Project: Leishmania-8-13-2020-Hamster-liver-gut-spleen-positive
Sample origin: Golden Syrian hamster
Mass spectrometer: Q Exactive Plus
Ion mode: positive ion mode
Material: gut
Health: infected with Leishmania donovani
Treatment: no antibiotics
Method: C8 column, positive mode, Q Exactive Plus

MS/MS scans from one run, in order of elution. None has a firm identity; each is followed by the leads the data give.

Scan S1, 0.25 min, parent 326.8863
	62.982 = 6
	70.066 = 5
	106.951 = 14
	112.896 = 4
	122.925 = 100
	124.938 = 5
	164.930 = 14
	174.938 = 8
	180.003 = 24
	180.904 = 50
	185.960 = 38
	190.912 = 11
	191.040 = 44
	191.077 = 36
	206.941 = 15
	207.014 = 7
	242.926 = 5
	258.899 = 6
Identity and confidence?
Likely inorganic or metal-containing ion. Confidence 0.65.

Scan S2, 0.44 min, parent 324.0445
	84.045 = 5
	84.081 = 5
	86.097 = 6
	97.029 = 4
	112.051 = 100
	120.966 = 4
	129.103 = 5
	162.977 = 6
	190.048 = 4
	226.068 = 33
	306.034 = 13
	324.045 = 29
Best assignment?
Ion formula probably C8H16NNaO9P+.

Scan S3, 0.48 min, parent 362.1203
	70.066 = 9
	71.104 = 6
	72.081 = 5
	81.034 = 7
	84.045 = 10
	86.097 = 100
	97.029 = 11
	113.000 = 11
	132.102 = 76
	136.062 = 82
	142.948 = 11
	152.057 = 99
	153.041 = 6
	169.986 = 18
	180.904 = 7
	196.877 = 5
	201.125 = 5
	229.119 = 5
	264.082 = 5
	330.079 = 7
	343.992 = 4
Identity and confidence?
Small ions: 97.029 C5H5O2+, 86.097 C5H12N+, 84.045 C4H6NO+, 81.034 C5H5O+, 70.066 C4H8N+.

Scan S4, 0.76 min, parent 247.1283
	69.070 = 8 "C5H9+"
	70.029 = 12 "C3H4NO+"
	70.066 = 13 "C4H8N+"
	72.081 = 31 "C4H10N+"
	74.024 = 12 "C2H4NO2+"
	84.045 = 14 "C4H6NO+"
	84.081 = 8 "C5H10N+"
	86.097 = 100 "C5H12N+"
	88.040 = 36 "C3H6NO2+"
	91.055 = 9 "C7H7+"
	98.985 = 33
	118.086 = 13 "C5H12NO2+"
	132.102 = 46 "C6H14NO2+"
	141.102 = 10 "C7H13N2O+"
	173.021 = 9
	187.109 = 10 "C8H15N2O3+ (loss of C2H4O2)"
	201.124 = 50 "C9H17N2O3+ (loss of CH2O2)"
	205.883 = 11
	223.893 = 18
	228.979 = 9
	229.119 = 11 "C10H17N2O4+ (loss of H2O)"
	247.131 = 36 "C10H19N2O5+ (precursor)"
Best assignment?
Ion C10H19N2O5+, likely [M+H]+ of C10H18N2O5; structure open. Class: Carboxylic acids and derivatives. A better scan would help confirm this. Confidence 0.93.
Candidates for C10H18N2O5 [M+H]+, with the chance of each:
  Asp-Ile, CCC(C)C(NC(=O)C(N)CC(=O)O)C(=O)O (22%)
  aspartylleucine, CC(C)CC(NC(=O)C(N)CC(=O)O)C(=O)O (11%)
  something else (67%)

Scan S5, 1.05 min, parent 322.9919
	67.018 = 20 "C4H3O+"
	70.066 = 8
	81.034 = 28 "C5H5O+"
	84.081 = 8
	86.097 = 5
	98.984 = 42 "H4O4P+"
	99.045 = 9 "C5H7O2+"
	109.029 = 90 "C6H5O2+"
	110.072 = 5
	127.039 = 100 "C6H7O3+"
	129.102 = 5
	136.062 = 15
	154.942 = 7
	172.952 = 15
	196.952 = 30
	207.005 = 67
	214.963 = 34
	225.016 = 7 "C6H10O7P+ (loss of H3PO4)"
	276.917 = 5
	294.929 = 13
	304.980 = 8
	322.993 = 21 "C6H13O11P2+ (precursor)"
What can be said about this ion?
Ion formula probably C6H13O11P2+. Another ion of the same compound would help confirm this. Confidence 0.82.

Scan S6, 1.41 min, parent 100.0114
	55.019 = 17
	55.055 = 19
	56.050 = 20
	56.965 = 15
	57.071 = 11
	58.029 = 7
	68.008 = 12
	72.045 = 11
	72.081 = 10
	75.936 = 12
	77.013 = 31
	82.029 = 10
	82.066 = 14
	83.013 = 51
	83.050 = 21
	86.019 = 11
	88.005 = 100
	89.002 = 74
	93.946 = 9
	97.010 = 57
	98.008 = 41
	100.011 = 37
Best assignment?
Not annotated.

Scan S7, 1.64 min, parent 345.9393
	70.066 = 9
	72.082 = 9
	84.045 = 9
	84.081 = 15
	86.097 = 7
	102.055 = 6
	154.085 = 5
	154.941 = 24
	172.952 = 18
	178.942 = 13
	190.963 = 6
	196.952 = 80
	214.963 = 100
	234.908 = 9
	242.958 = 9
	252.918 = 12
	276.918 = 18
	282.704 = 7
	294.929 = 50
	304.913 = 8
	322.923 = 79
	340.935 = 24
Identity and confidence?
Likely inorganic or metal-containing ion. Confidence 0.80.

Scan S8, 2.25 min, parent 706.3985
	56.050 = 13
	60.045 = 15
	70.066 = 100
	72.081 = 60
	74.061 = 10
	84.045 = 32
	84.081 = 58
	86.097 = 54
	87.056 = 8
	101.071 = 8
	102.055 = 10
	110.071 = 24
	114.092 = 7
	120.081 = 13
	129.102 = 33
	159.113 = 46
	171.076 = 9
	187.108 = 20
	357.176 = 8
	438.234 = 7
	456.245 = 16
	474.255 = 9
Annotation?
Small ions: 171.076 C7H11N2O3+, 120.081 C8H10N+, 114.092 C6H12NO+, 110.071 C5H8N3+, 102.055 C4H8NO2+, 101.071 C4H9N2O+, 87.056 C3H7N2O+, 86.097 C5H12N+, 84.081 C5H10N+, 84.045 C4H6NO+, 74.061 C3H8NO+, 72.081 C4H10N+, 70.066 C4H8N+, 60.045 C2H6NO+, 56.050 C3H6N+.

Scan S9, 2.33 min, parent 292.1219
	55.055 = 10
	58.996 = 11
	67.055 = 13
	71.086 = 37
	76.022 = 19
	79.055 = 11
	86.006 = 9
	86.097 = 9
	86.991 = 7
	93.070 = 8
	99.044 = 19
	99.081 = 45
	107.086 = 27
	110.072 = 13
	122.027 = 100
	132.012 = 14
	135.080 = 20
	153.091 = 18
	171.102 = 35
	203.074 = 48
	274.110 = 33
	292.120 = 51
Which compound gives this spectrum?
Formula candidates: C12H22NO5S+ (score 0.58, explains 96%). Top candidate: [M+H]+ of C12H21NO5S. If C12H22NO5S+: main product ions: 274.110 C12H20NO4S+, 203.074 C9H15O3S+, 171.102 C9H15O3+, 153.091 C9H13O2+, 135.080 C9H11O+, 132.012 C4H6NO2S+, 122.027 C3H8NO2S+, 107.086 C8H11+, 99.081 C6H11O+, 99.044 C5H7O2+, 93.070 C7H9+, 86.991 C3H3OS+, 86.097 C5H12N+, 86.006 C3H4NS+, 79.055 C6H7+, 76.022 C2H6NS+, 71.086 C5H11+, 67.055 C5H7+, 58.996 C2H3S+, 55.055 C4H7+.

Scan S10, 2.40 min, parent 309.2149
	55.055 = 4 "C4H7+"
	57.071 = 7 "C4H9+"
	58.066 = 3 "C3H8N+"
	70.066 = 5 "C4H8N+"
	76.022 = 3
	79.055 = 3 "C6H7+"
	81.070 = 4 "C6H9+"
	83.086 = 3 "C6H11+"
	84.045 = 4 "C4H6NO+"
	84.081 = 3 "C5H10N+"
	95.086 = 3 "C7H11+"
	105.070 = 4 "C8H9+"
	126.053 = 25 "C4H9NNaO2+"
	127.111 = 4 "C8H15O+"
	137.046 = 20
	153.040 = 10
	163.061 = 17
	184.170 = 30 "C11H22NO+"
	206.152 = 22 "C11H21NNaO+"
	251.209 = 27 "C13H28N2NaO+ (loss of C2H2O2)"
	291.158 = 4
	309.214 = 100 "C15H30N2NaO3+ (precursor)"
Identity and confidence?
Ion formula probably C15H30N2NaO3+. Another ion of the same compound would help confirm this. Confidence 0.54.

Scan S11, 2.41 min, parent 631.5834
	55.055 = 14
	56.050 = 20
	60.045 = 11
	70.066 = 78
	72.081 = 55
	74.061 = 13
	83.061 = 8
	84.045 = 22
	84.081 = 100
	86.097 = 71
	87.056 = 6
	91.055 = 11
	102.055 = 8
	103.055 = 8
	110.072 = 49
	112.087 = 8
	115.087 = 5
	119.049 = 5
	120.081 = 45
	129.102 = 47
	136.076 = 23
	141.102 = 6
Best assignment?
Small ions: 120.081 C8H10N+, 115.087 C5H11N2O+, 112.087 C5H10N3+, 110.072 C5H8N3+, 103.055 C8H7+, 102.055 C4H8NO2+, 91.055 C7H7+, 87.056 C3H7N2O+, 86.097 C5H12N+, 84.081 C5H10N+, 84.045 C4H6NO+, 83.061 C4H7N2+, 74.061 C3H8NO+, 72.081 C4H10N+, 70.066 C4H8N+, 60.045 C2H6NO+, 56.050 C3H6N+, 55.055 C4H7+.

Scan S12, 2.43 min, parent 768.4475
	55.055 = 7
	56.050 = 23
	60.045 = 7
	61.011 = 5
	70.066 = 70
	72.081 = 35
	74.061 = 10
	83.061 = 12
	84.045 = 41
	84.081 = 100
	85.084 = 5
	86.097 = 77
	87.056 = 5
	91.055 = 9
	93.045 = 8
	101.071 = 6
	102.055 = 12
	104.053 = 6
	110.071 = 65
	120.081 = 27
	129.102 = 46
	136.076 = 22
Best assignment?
Small ions: 120.081 C8H10N+, 110.071 C5H8N3+, 102.055 C4H8NO2+, 101.071 C4H9N2O+, 93.045 C5H5N2+, 91.055 C7H7+, 87.056 C3H7N2O+, 86.097 C5H12N+, 84.081 C5H10N+, 84.045 C4H6NO+, 83.061 C4H7N2+, 74.061 C3H8NO+, 72.081 C4H10N+, 70.066 C4H8N+, 60.045 C2H6NO+, 56.050 C3H6N+, 55.055 C4H7+.

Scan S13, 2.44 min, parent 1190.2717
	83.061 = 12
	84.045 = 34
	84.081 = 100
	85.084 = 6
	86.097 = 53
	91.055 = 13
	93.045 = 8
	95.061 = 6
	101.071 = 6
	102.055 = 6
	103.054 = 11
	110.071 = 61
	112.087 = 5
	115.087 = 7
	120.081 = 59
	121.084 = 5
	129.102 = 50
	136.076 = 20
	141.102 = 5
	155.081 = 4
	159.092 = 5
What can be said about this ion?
Small ions: 120.081 C8H10N+, 115.087 C5H11N2O+, 112.087 C5H10N3+, 110.071 C5H8N3+, 103.054 C8H7+, 102.055 C4H8NO2+, 101.071 C4H9N2O+, 95.061 C5H7N2+, 93.045 C5H5N2+, 91.055 C7H7+, 86.097 C5H12N+, 84.081 C5H10N+, 84.045 C4H6NO+, 83.061 C4H7N2+.

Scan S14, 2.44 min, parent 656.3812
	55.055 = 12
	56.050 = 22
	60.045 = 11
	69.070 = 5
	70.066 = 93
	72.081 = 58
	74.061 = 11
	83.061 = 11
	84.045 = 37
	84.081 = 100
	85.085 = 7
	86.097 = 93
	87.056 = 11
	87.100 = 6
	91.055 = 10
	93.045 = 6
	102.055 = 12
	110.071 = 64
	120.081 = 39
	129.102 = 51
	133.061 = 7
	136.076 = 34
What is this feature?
Small ions: 120.081 C8H10N+, 110.071 C5H8N3+, 102.055 C4H8NO2+, 93.045 C5H5N2+, 91.055 C7H7+, 87.056 C3H7N2O+, 86.097 C5H12N+, 84.081 C5H10N+, 84.045 C4H6NO+, 83.061 C4H7N2+, 74.061 C3H8NO+, 72.081 C4H10N+, 70.066 C4H8N+, 69.070 C5H9+, 60.045 C2H6NO+, 56.050 C3H6N+, 55.055 C4H7+.

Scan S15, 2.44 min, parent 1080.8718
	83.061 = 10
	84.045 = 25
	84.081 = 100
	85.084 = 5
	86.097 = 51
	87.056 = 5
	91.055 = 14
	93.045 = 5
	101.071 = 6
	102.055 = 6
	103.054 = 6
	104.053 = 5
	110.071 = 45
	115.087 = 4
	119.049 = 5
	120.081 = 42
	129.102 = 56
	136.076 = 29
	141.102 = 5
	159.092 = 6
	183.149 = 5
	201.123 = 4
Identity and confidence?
Small ions: 159.092 C10H11N2+, 120.081 C8H10N+, 110.071 C5H8N3+, 103.054 C8H7+, 102.055 C4H8NO2+, 101.071 C4H9N2O+, 93.045 C5H5N2+, 91.055 C7H7+, 86.097 C5H12N+, 84.081 C5H10N+, 84.045 C4H6NO+, 83.061 C4H7N2+.

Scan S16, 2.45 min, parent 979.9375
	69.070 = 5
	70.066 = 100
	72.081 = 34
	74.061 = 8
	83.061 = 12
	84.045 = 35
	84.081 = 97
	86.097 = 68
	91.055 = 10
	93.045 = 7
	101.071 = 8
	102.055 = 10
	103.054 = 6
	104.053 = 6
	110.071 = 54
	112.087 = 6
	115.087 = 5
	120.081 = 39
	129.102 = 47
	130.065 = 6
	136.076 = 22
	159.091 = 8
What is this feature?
Small ions: 159.091 C10H11N2+, 130.065 C9H8N+, 120.081 C8H10N+, 112.087 C5H10N3+, 110.071 C5H8N3+, 103.054 C8H7+, 102.055 C4H8NO2+, 101.071 C4H9N2O+, 93.045 C5H5N2+, 91.055 C7H7+, 86.097 C5H12N+, 84.081 C5H10N+, 84.045 C4H6NO+, 83.061 C4H7N2+, 74.061 C3H8NO+, 72.081 C4H10N+, 70.066 C4H8N+, 69.070 C5H9+.

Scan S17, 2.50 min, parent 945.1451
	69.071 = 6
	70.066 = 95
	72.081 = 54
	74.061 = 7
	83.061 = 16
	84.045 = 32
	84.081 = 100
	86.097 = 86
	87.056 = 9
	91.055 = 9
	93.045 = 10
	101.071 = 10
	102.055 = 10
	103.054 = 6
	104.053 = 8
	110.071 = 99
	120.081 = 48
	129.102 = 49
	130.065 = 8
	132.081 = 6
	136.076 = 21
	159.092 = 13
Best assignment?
Small ions: 159.092 C10H11N2+, 132.081 C9H10N+, 130.065 C9H8N+, 120.081 C8H10N+, 110.071 C5H8N3+, 103.054 C8H7+, 102.055 C4H8NO2+, 101.071 C4H9N2O+, 93.045 C5H5N2+, 91.055 C7H7+, 87.056 C3H7N2O+, 86.097 C5H12N+, 84.081 C5H10N+, 84.045 C4H6NO+, 83.061 C4H7N2+, 74.061 C3H8NO+, 72.081 C4H10N+, 70.066 C4H8N+, 69.071 C5H9+.

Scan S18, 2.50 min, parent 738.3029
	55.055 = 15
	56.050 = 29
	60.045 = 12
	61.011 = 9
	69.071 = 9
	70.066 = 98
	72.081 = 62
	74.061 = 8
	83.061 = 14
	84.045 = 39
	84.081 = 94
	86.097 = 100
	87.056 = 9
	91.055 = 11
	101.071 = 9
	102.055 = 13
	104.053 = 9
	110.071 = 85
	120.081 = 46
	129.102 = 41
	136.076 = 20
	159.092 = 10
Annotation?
Small ions: 159.092 C10H11N2+, 120.081 C8H10N+, 110.071 C5H8N3+, 102.055 C4H8NO2+, 101.071 C4H9N2O+, 91.055 C7H7+, 87.056 C3H7N2O+, 86.097 C5H12N+, 84.081 C5H10N+, 84.045 C4H6NO+, 83.061 C4H7N2+, 74.061 C3H8NO+, 72.081 C4H10N+, 70.066 C4H8N+, 69.071 C5H9+, 60.045 C2H6NO+, 56.050 C3H6N+, 55.055 C4H7+.

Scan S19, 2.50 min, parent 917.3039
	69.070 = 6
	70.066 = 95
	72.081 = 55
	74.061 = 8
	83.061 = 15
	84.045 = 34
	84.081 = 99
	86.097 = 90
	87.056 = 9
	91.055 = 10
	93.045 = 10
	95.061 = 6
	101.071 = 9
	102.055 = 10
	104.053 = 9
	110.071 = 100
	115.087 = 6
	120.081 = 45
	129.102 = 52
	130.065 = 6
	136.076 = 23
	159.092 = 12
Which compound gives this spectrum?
Small ions: 159.092 C10H11N2+, 130.065 C9H8N+, 120.081 C8H10N+, 115.087 C5H11N2O+, 110.071 C5H8N3+, 102.055 C4H8NO2+, 101.071 C4H9N2O+, 95.061 C5H7N2+, 93.045 C5H5N2+, 91.055 C7H7+, 87.056 C3H7N2O+, 86.097 C5H12N+, 84.081 C5H10N+, 84.045 C4H6NO+, 83.061 C4H7N2+, 74.061 C3H8NO+, 72.081 C4H10N+, 70.066 C4H8N+, 69.070 C5H9+.

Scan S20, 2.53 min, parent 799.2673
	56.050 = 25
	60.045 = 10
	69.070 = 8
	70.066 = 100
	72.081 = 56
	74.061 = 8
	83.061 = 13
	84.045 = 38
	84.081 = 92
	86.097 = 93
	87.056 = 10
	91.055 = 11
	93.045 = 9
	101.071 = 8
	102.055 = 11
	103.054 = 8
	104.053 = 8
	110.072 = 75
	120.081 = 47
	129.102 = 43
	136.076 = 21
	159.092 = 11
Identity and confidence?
Small ions: 159.092 C10H11N2+, 120.081 C8H10N+, 110.072 C5H8N3+, 103.054 C8H7+, 102.055 C4H8NO2+, 101.071 C4H9N2O+, 93.045 C5H5N2+, 91.055 C7H7+, 87.056 C3H7N2O+, 86.097 C5H12N+, 84.081 C5H10N+, 84.045 C4H6NO+, 83.061 C4H7N2+, 74.061 C3H8NO+, 72.081 C4H10N+, 70.066 C4H8N+, 69.070 C5H9+, 60.045 C2H6NO+, 56.050 C3H6N+.

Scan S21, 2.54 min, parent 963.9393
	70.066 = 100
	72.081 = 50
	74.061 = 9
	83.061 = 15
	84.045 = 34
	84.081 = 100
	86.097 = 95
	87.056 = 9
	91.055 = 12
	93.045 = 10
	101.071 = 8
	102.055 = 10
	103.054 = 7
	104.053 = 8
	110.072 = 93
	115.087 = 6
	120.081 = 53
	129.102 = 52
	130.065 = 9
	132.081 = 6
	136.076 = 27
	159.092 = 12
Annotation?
Small ions: 159.092 C10H11N2+, 132.081 C9H10N+, 130.065 C9H8N+, 120.081 C8H10N+, 115.087 C5H11N2O+, 110.072 C5H8N3+, 103.054 C8H7+, 102.055 C4H8NO2+, 101.071 C4H9N2O+, 93.045 C5H5N2+, 91.055 C7H7+, 87.056 C3H7N2O+, 86.097 C5H12N+, 84.081 C5H10N+, 84.045 C4H6NO+, 83.061 C4H7N2+, 74.061 C3H8NO+, 72.081 C4H10N+, 70.066 C4H8N+.

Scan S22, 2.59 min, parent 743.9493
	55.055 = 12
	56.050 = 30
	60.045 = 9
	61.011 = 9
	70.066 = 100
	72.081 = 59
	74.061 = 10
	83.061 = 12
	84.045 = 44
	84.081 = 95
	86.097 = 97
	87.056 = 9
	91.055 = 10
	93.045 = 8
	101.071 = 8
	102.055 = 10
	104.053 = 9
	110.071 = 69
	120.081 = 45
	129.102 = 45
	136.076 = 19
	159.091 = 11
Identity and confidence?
Small ions: 159.091 C10H11N2+, 120.081 C8H10N+, 110.071 C5H8N3+, 102.055 C4H8NO2+, 101.071 C4H9N2O+, 93.045 C5H5N2+, 91.055 C7H7+, 87.056 C3H7N2O+, 86.097 C5H12N+, 84.081 C5H10N+, 84.045 C4H6NO+, 83.061 C4H7N2+, 74.061 C3H8NO+, 72.081 C4H10N+, 70.066 C4H8N+, 60.045 C2H6NO+, 56.050 C3H6N+, 55.055 C4H7+.
